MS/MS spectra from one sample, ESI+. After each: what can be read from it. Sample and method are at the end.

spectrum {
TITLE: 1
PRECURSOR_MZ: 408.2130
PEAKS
84.0449; 95 C4H6NO+
84.0813; 24
86.0969; 999 C5H12N+
102.0553; 136 C4H8NO2+
120.0809; 355
129.1022; 22
132.1019; 120 C6H14NO2+
136.0757; 48 C8H10NO+
152.1069; 28
166.0862; 169 C9H12NO2+
170.1174; 20
186.0912; 41 C12H12NO+
197.1286; 50 C10H17N2O2+
215.1389; 549 C10H19N2O3+
231.1126; 206 C13H15N2O2+
243.1337; 316 C11H19N2O4+
249.1232; 75 C13H17N2O3+
249.1597; 21
259.1074; 26
277.1180; 148 C14H17N2O4+
}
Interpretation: Tentatively Ile-Glu-Phe, CCC(C)C(N)C(=O)NC(CCC(=O)O)C(=O)NC(Cc1ccccc1)C(=O)O or a related isomer (C20H29N3O6, [M+H]+). Eluted at 4.5 min.
Candidates for C20H29N3O6 [M+H]+, with the chance of each: Ile-Glu-Phe, CCC(C)C(N)C(=O)NC(CCC(=O)O)C(=O)NC(Cc1ccccc1)C(=O)O: 0.34 | Leu-Glu-Phe, CC(C)CC(N)C(=O)NC(CCC(=O)O)C(=O)NC(Cc1ccccc1)C(=O)O: 0.09 | Glu-Ile-Phe, CCC(C)C(NC(=O)C(N)CCC(=O)O)C(=O)NC(Cc1ccccc1)C(=O)O: 0.04 | other: 0.53

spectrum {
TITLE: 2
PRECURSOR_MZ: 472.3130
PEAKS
84.0450; 57 C4H6NO+
84.0814; 44 C5H10N+
86.0970; 999 C5H12N+
110.0716; 29
116.0708; 27
120.0810; 78
129.1024; 72
131.1180; 195 C6H15N2O+
132.1020; 59 C6H14NO2+
166.0863; 27
182.1287; 41 C9H16N3O+
183.1128; 50 C9H15N2O2+
185.1285; 30
199.1804; 30
200.1393; 44 C9H18N3O2+
208.0966; 55 C11H14NO3+
225.1233; 124 C11H17N2O3+
228.1342; 66 C10H18N3O3+
231.1703; 46 C11H23N2O3+
242.1498; 457 C11H20N3O3+
313.2229; 26
341.2183; 98 C16H29N4O4+
}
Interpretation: Likely formula C22H41N5O6 ([M+H]+, ion C22H42N5O6+). Eluted at 4.5 min.

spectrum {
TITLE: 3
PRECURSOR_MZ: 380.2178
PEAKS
84.0449; 52 C4H6NO+
84.0813; 47 C5H10N+
86.0969; 336 C5H12N+
101.0713; 209 C4H9N2O+
110.0716; 25
120.0809; 287
129.1023; 33
132.1019; 25
142.1226; 57 C8H16NO+
143.1178; 66 C7H15N2O+
158.0962; 21
166.0862; 73 C9H12NO2+
176.1069; 37
177.1019; 30
187.1440; 999 C9H19N2O2+
201.1232; 22
215.1389; 210 C10H19N2O3+
221.1283; 428 C12H17N2O2+
249.1231; 70 C13H17N2O3+
279.1700; 37
}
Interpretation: Likely formula C19H29N3O5 ([M+H]+, ion C19H30N3O5+). Likely class: Polypeptides. Eluted at 4.5 min.
Candidates for C19H29N3O5 [M+H]+, with the chance of each: Thr-Phe-Ile, CCC(C)C(NC(=O)C(Cc1ccccc1)NC(=O)C(N)C(C)O)C(=O)O: 0.16 | Thr-Phe-Leu, CC(C)CC(NC(=O)C(Cc1ccccc1)NC(=O)C(N)C(C)O)C(=O)O: 0.05 | other: 0.79

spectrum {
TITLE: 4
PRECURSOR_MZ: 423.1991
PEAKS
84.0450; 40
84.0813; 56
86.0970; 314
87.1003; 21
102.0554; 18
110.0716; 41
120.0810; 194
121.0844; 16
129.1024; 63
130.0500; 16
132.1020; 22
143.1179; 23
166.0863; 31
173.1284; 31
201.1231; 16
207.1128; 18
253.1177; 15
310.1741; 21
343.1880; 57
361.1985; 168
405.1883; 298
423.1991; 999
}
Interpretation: Candidate ion formulas, none certain: C18H27N6O6+, score 0.13. Low-mass fragments fit 173.1284 C8H17N2O2+, 143.1179 C7H15N2O+, 132.1020 C6H14NO2+, 130.0500 C5H8NO3+, 110.0716 C5H8N3+, 102.0554 C4H8NO2+, 86.0970 C5H12N+, 84.0813 C5H10N+, 84.0450 C4H6NO+. Possible markers: 86.0970 (leucine or isoleucine immonium), 84.0813 (lysine or pipecolate immonium). Eluted at 4.5 min.

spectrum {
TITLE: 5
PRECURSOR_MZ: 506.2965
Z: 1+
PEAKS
84.0450; 227 C4H6NO+
84.0813; 82 C5H10N+
86.0970; 999 C5H12N+
101.0713; 207 C4H9N2O+
110.0716; 111 C5H8N3+
120.0810; 688
129.1024; 76
133.0608; 188 C4H9N2O3+
166.0863; 121 C9H12NO2+
185.1649; 191 C10H21N2O+
199.1804; 166 C11H23N2O+
213.1597; 82 C11H21N2O2+
227.1753; 100 C12H23N2O2+
231.1129; 105 C13H15N2O2+
233.1647; 174 C14H21N2O+
246.1449; 89 C10H20N3O4+
261.1596; 111 C15H21N2O2+
263.1024; 68 C13H15N2O4+
276.1341; 326 C14H18N3O3+
277.1181; 183 C14H17N2O4+
280.1296; 150 C13H18N3O4+
294.1446; 106 C14H20N3O4+
}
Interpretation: Likely formula C25H39N5O6 ([M+H]+, ion C25H40N5O6+). Likely class: Polypeptides. Eluted at 4.5 min.
Candidates for C25H39N5O6 [M+H]+, with the chance of each: CCC(C)C(N)C(=O)NC(C(=O)NC(CCC(N)=O)C(=O)NC(Cc1ccccc1)C(=O)O)C(C)C (in silico): 0.15 | other: 0.85

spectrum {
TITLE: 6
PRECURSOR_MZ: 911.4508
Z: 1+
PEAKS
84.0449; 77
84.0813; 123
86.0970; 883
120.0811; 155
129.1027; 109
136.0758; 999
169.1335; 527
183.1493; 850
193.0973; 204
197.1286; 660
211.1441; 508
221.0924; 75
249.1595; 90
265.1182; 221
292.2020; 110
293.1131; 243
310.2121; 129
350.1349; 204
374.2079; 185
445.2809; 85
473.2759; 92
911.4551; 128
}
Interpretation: Low-mass fragments fit 169.1335 C9H17N2O+, 136.0758 C8H10NO+, 86.0970 C5H12N+, 84.0813 C5H10N+, 84.0449 C4H6NO+. Possible markers: 136.0758 (tyrosine immonium), 86.0970 (leucine or isoleucine immonium). Eluted at 4.5 min.

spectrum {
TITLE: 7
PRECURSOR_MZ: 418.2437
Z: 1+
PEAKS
86.0969; 155
101.0601; 61 C5H9O2+
120.0809; 78
129.0547; 75 C6H9O3+
149.0597; 66 C9H9O2+
163.0752; 79 C10H11O2+
163.1116; 193 C11H15O+
173.1323; 73 C13H17+
181.0863; 61 C10H13O3+
181.1221; 267 C11H17O2+
191.0701; 121 C11H11O3+
245.1169; 62
269.1532; 83 C18H21O2+
273.1120; 73
283.1689; 111 C19H23O2+
287.1638; 134 C18H23O3+
301.1795; 341 C19H25O3+
311.1639; 142
319.1900; 130 C19H27O4+ (CH9NO4 lost)
329.1744; 659 C20H25O4+ (H11NO4 lost)
347.1851; 999 C20H27O5+ (H9NO3 lost)
365.1955; 94 C20H29O6+ (2 H2O + NH3 lost)
}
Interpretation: Tentative composition C20H36NO8+. Eluted at 4.5 min.

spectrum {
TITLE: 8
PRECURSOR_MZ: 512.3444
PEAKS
84.0450; 51 C4H6NO+
84.0814; 88 C5H10N+
86.0970; 719 C5H12N+
110.0716; 85 C5H8N3+
116.0709; 45 C5H10NO2+
120.0810; 182
129.1024; 94
136.0759; 61 C8H10NO+
169.1336; 50 C9H17N2O+
173.1287; 31
183.1493; 999 C10H19N2O+
185.1648; 51 C10H21N2O+
187.1078; 69 C8H15N2O3+
189.1234; 127 C8H17N2O3+
197.1285; 48 C10H17N2O2+
199.1805; 161 C11H23N2O+
211.1441; 551 C11H19N2O2+
213.1599; 42 C11H21N2O2+
227.1754; 74 C12H23N2O2+
229.1542; 29
286.1761; 990 C13H24N3O4+
310.2121; 39
}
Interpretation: Likely formula C25H45N5O6 ([M+H]+, ion C25H46N5O6+). A better scan would help confirm this. Eluted at 4.5 min.

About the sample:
Study organism: Lingulodinium
MS platform: Q Exactive
Preparation in this study: PPL solid-phase extraction of seawater DOM and sea spray aerosol samples; untargeted LC-MS/MS on a Q Exactive in positive mode.
Material: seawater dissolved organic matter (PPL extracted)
Method: positive mode
Setting: coastal pier, red tide bloom
Data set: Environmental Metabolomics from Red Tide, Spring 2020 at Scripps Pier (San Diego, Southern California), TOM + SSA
